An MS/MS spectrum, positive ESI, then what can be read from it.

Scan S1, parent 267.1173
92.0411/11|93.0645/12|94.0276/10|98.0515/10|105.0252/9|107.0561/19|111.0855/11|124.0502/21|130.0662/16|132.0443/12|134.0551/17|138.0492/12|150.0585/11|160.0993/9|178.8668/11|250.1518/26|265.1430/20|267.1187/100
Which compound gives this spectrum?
Low-mass fragments fit 130.0662 C9H8N+. Possible markers: 130.0662 (indole methylene). No formula scored well. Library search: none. tR 8.5 min.

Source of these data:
Sample origin: Bacillus velezensis
MS platform: micrOTOF-Q II
Preparation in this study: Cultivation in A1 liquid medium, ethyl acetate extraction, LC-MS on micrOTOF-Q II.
Material: culture extract
Medium: A1 liquid medium
Extract: ethyl acetate
Study: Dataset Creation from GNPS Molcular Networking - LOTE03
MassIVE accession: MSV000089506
